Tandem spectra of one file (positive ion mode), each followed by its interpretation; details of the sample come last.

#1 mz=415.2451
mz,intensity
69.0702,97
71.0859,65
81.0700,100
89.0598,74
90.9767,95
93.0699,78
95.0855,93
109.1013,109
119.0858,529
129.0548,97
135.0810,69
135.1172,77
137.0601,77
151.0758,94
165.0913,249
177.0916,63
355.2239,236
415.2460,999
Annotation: Best ion formula, uncertain: C23H36NaO5+. RT = 372 s.
Peak formulas, by exact mass: m/z 415.2460 C23H36NaO5+ precursor; m/z 355.2239 C21H32NaO3+ loss of C2H4O2; m/z 177.0916 C11H13O2+; m/z 165.0913 C10H13O2+; m/z 151.0758 C9H11O2+; m/z 137.0601 C8H9O2+; m/z 135.1172 C10H15+; m/z 135.0810 C9H11O+; m/z 129.0548 C6H9O3+; m/z 119.0858 C9H11+; m/z 109.1013 C8H13+; m/z 95.0855 C7H11+; m/z 93.0699 C7H9+; m/z 81.0700 C6H9+; m/z 71.0859 C5H11+; m/z 69.0702 C5H9+

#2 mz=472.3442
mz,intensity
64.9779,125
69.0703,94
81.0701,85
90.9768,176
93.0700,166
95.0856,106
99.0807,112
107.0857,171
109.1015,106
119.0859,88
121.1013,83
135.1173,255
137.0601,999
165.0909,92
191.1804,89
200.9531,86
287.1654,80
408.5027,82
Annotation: Fragments with one fitting formula: 137.0601 C8H9O2+, 135.1173 C10H15+, 121.1013 C9H13+, 119.0859 C9H11+, 109.1015 C8H13+, 107.0857 C8H11+, 99.0807 C6H11O+, 95.0856 C7H11+, 93.0700 C7H9+, 81.0701 C6H9+, 69.0703 C5H9+. Formula: undetermined. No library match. RT = 382 s

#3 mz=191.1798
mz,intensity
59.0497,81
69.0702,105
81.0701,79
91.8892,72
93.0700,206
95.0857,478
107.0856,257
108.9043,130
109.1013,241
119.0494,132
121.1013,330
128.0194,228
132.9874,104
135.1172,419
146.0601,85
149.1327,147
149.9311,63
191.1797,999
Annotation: Best ion formula, uncertain: C14H23+. RT = 389 s.
Peak formulas, by exact mass: m/z 191.1797 C14H23+ precursor; m/z 149.1327 C11H17+ loss of C3H6; m/z 135.1172 C10H15+ loss of C4H8; m/z 121.1013 C9H13+ loss of C5H10; m/z 109.1013 C8H13+ loss of C6H10; m/z 107.0856 C8H11+ loss of C6H12; m/z 95.0857 C7H11+ loss of C7H12; m/z 93.0700 C7H9+ loss of C7H14; m/z 81.0701 C6H9+; m/z 69.0702 C5H9+

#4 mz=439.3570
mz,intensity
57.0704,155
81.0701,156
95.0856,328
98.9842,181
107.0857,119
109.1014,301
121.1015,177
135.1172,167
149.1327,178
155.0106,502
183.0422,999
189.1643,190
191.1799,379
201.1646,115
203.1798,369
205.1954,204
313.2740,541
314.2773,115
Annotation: Ion formula C30H47O2+; adduct and structure open. RT = 398 s.
Peak formulas, by exact mass: m/z 205.1954 C15H25+; m/z 203.1798 C15H23+; m/z 201.1646 C15H21+; m/z 191.1799 C14H23+; m/z 189.1643 C14H21+; m/z 149.1327 C11H17+; m/z 135.1172 C10H15+; m/z 121.1015 C9H13+; m/z 109.1014 C8H13+; m/z 107.0857 C8H11+; m/z 95.0856 C7H11+; m/z 81.0701 C6H9+; m/z 57.0704 C4H9+

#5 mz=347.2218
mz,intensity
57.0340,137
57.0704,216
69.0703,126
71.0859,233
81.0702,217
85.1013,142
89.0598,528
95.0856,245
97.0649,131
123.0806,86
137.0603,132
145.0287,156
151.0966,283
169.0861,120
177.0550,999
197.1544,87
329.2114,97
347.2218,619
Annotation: Tentatively CCCCCCCCCC(=O)C=C(O)C=Cc1ccc(O)c(OC)c1 (C21H30O4, [M+H]+). RT = 399 s.
Ranked candidates for C21H30O4 [M+H]+: CCCCCCCCCC(=O)C=C(O)C=Cc1ccc(O)c(OC)c1 67%; C=CC(O)=C(C(=O)CCCCCCCCC)c1ccc(O)c(OC)c1 4%; none of these 29%
Peak formulas, by exact mass: m/z 347.2218 C21H31O4+ precursor; m/z 329.2114 C21H29O3+ loss of H2O; m/z 197.1544 C12H21O2+; m/z 177.0550 C10H9O3+; m/z 169.0861 C9H13O3+; m/z 151.0966 C6H15O4+; m/z 145.0287 C9H5O2+; m/z 137.0603 C8H9O2+; m/z 123.0806 C8H11O+; m/z 97.0649 C6H9O+; m/z 95.0856 C7H11+; m/z 85.1013 C6H13+; m/z 81.0702 C6H9+; m/z 71.0859 C5H11+; m/z 69.0703 C5H9+; m/z 57.0704 C4H9+; m/z 57.0340 C3H5O+

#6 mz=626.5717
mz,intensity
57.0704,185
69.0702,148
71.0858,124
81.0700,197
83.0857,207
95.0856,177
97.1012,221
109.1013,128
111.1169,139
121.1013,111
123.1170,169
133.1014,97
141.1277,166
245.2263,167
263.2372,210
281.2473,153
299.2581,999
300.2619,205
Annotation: Best ion formula, uncertain: C38H76NO5+. RT = 405 s.
Peak formulas, by exact mass: m/z 299.2581 C18H35O3+; m/z 281.2473 C18H33O2+; m/z 263.2372 C18H31O+; m/z 245.2263 C18H29+; m/z 141.1277 C9H17O+; m/z 133.1014 C10H13+; m/z 123.1170 C9H15+; m/z 121.1013 C9H13+; m/z 111.1169 C8H15+; m/z 109.1013 C8H13+; m/z 97.1012 C7H13+; m/z 95.0856 C7H11+; m/z 83.0857 C6H11+; m/z 81.0700 C6H9+; m/z 71.0858 C5H11+; m/z 69.0702 C5H9+; m/z 57.0704 C4H9+

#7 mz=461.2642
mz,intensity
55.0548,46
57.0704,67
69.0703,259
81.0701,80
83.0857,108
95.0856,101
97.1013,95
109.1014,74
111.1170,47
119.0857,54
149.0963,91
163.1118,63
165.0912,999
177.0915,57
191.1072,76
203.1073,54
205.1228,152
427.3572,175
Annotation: Likely formula C21H43O7P ([M+Na]+, ion C21H43NaO7P+). This scan alone may not settle the call. RT = 407 s.
Ranked candidates for C21H43O7P [M+Na]+: CCCCCCCCCCCCCCCC(=O)OCC(O)COP(=O)(O)OCC 24%; CCCCCCCCCCCCCCCC(=O)OCC(O)COP(=O)(OC)OC 14%; none of these 62%
Peak formulas, by exact mass: m/z 205.1228 C13H17O2+; m/z 203.1073 C13H15O2+; m/z 191.1072 C12H15O2+; m/z 177.0915 C11H13O2+; m/z 165.0912 C10H13O2+; m/z 163.1118 C11H15O+; m/z 149.0963 C10H13O+; m/z 119.0857 C9H11+; m/z 111.1170 C8H15+; m/z 109.1014 C8H13+; m/z 97.1013 C7H13+; m/z 95.0856 C7H11+; m/z 83.0857 C6H11+; m/z 81.0701 C6H9+; m/z 69.0703 C5H9+; m/z 57.0704 C4H9+; m/z 55.0548 C4H7+

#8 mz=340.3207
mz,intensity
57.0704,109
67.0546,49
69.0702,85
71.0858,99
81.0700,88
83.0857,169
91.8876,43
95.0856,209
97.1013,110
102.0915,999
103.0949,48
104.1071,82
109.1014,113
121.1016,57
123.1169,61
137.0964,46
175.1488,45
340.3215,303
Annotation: Tentative formulas, best first: C21H42NO2+, score 0.87. The first would be C21H41NO2 as [M+H]+. Assuming C21H42NO2+: main product ions: 175.1488 C13H19+, 137.0964 C9H13O+, 123.1169 C9H15+, 121.1016 C9H13+, 109.1014 C8H13+, 104.1071 C5H14NO+, 102.0915 C5H12NO+, 97.1013 C7H13+, 95.0856 C7H11+, 83.0857 C6H11+, 81.0700 C6H9+, 71.0858 C5H11+, 69.0702 C5H9+, 67.0546 C5H7+, 57.0704 C4H9+. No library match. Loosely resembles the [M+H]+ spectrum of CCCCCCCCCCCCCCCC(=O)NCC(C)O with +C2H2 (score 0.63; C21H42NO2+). RT = 418 s

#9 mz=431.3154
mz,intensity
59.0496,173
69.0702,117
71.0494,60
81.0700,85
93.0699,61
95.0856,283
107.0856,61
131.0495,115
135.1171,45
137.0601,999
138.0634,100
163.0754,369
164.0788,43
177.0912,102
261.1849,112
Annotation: Best ion formula, uncertain: C27H43O4+. RT = 421 s.
Ranked candidates for C27H42O4 [M+H]+: CCCCCC1CC(CCc2ccc(O)c(OC)c2)OC(C=C(C)CCC=C(C)C)O1 49%; none of these 51%
Peak formulas, by exact mass: m/z 261.1849 C17H25O2+; m/z 177.0912 C11H13O2+; m/z 163.0754 C10H11O2+; m/z 137.0601 C8H9O2+; m/z 135.1171 C10H15+; m/z 131.0495 C9H7O+; m/z 107.0856 C8H11+; m/z 95.0856 C7H11+; m/z 93.0699 C7H9+; m/z 81.0700 C6H9+; m/z 71.0494 C4H7O+; m/z 69.0702 C5H9+; m/z 59.0496 C3H7O+

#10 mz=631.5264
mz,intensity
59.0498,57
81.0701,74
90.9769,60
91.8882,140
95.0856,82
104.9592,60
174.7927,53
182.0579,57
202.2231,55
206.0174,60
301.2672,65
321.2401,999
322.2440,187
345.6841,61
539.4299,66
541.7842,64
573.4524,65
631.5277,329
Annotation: Fragments with one fitting formula: 95.0856 C7H11+, 81.0701 C6H9+, 59.0498 C3H7O+. Formula: undetermined. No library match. RT = 431 s

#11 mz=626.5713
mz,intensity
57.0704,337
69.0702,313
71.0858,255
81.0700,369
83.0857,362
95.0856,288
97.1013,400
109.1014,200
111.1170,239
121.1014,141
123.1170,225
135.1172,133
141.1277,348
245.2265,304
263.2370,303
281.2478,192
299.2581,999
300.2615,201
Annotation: Best ion formula, uncertain: C38H76NO5+. RT = 436 s.
Peak formulas, by exact mass: m/z 299.2581 C18H35O3+; m/z 281.2478 C18H33O2+; m/z 263.2370 C18H31O+; m/z 245.2265 C18H29+; m/z 141.1277 C9H17O+; m/z 135.1172 C10H15+; m/z 123.1170 C9H15+; m/z 121.1014 C9H13+; m/z 111.1170 C8H15+; m/z 109.1014 C8H13+; m/z 97.1013 C7H13+; m/z 95.0856 C7H11+; m/z 83.0857 C6H11+; m/z 81.0700 C6H9+; m/z 71.0858 C5H11+; m/z 69.0702 C5H9+; m/z 57.0704 C4H9+

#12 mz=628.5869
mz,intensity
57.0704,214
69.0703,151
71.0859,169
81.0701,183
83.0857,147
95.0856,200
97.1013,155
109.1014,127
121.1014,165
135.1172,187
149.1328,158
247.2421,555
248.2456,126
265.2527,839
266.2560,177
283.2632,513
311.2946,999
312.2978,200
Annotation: Tentatively (18-ethoxy-18-oxooctadecan-7-yl) 12-hydroxyoctadecanoate, CCCCCCC(O)CCCCCCCCCCC(=O)OC(CCCCCC)CCCCCCCCCCC(=O)OCC or a related isomer (C38H74O5, [M+NH4]+). RT = 457 s.
Ranked candidates for C38H74O5 [M+NH4]+: (18-ethoxy-18-oxooctadecan-7-yl) 12-hydroxyoctadecanoate, CCCCCCC(O)CCCCCCCCCCC(=O)OC(CCCCCC)CCCCCCCCCCC(=O)OCC 22%; none of these 78%
Peak formulas, by exact mass: m/z 311.2946 C20H39O2+; m/z 283.2632 C18H35O2+; m/z 265.2527 C18H33O+; m/z 247.2421 C18H31+; m/z 149.1328 C11H17+; m/z 135.1172 C10H15+; m/z 121.1014 C9H13+; m/z 109.1014 C8H13+; m/z 97.1013 C7H13+; m/z 95.0856 C7H11+; m/z 83.0857 C6H11+; m/z 81.0701 C6H9+; m/z 71.0859 C5H11+; m/z 69.0703 C5H9+; m/z 57.0704 C4H9+

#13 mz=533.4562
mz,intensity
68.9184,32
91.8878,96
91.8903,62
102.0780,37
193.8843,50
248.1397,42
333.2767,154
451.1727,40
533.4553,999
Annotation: Best ion formula, uncertain: C32H62NaO4+. This ion alone may not settle the call. RT = 468 s

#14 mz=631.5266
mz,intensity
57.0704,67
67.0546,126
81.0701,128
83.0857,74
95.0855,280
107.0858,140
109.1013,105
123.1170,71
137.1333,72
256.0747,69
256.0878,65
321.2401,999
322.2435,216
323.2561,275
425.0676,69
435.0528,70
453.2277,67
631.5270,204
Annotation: Fragments with one fitting formula: 123.1170 C9H15+, 109.1013 C8H13+, 107.0858 C8H11+, 95.0855 C7H11+, 83.0857 C6H11+, 81.0701 C6H9+, 67.0546 C5H7+, 57.0704 C4H9+. Formula: undetermined. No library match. RT = 471 s

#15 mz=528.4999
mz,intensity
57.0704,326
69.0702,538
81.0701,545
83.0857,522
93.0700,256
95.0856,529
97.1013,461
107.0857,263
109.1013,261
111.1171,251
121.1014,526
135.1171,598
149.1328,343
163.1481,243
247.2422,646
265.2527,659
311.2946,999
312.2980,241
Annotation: Tentative formulas, best first: C32H66NO4+, score 0.62. The first would be C32H62O4 as [M+NH4]+. Assuming C32H66NO4+: fragment formulas: 311.2946 C20H39O2+, 265.2527 C18H33O+, 247.2422 C18H31+, 163.1481 C12H19+, 149.1328 C11H17+, 135.1171 C10H15+, 121.1014 C9H13+, 111.1171 C8H15+, 109.1013 C8H13+, 107.0857 C8H11+, 97.1013 C7H13+, 95.0856 C7H11+, 93.0700 C7H9+, 83.0857 C6H11+, 81.0701 C6H9+, 69.0702 C5H9+, 57.0704 C4H9+. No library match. RT = 478 s

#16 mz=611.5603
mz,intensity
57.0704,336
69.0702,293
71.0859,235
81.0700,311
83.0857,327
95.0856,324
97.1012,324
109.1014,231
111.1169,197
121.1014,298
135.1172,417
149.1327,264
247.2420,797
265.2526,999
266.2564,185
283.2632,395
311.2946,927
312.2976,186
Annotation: Best ion formula, uncertain: C38H75O5+. RT = 481 s.
Peak formulas, by exact mass: m/z 311.2946 C20H39O2+; m/z 283.2632 C18H35O2+; m/z 265.2526 C18H33O+; m/z 247.2420 C18H31+; m/z 149.1327 C11H17+; m/z 135.1172 C10H15+; m/z 121.1014 C9H13+; m/z 111.1169 C8H15+; m/z 109.1014 C8H13+; m/z 97.1012 C7H13+; m/z 95.0856 C7H11+; m/z 83.0857 C6H11+; m/z 81.0700 C6H9+; m/z 71.0859 C5H11+; m/z 69.0702 C5H9+; m/z 57.0704 C4H9+

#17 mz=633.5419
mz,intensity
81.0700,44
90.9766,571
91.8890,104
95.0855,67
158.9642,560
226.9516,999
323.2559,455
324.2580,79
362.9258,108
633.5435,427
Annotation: Reads as inorganic or metal-containing ion. RT = 492 s

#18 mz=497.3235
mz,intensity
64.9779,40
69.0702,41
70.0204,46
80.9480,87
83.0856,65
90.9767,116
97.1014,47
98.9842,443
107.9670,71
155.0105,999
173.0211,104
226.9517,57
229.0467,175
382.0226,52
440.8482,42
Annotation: Probably LPG O-18:1, C24H49O8P, as [M+H]+. RT = 502 s.
Peak formulas, by exact mass: m/z 229.0467 C6H14O7P+; m/z 173.0211 C3H10O6P+; m/z 155.0105 C3H8O5P+; m/z 98.9842 H4O4P+; m/z 97.1014 C7H13+; m/z 83.0856 C6H11+; m/z 69.0702 C5H9+

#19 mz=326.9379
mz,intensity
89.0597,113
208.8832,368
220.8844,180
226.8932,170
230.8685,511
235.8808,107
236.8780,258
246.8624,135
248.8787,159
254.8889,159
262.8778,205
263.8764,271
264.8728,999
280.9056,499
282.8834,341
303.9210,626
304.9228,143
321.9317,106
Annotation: Reads as inorganic or metal-containing ion. RT = 504 s
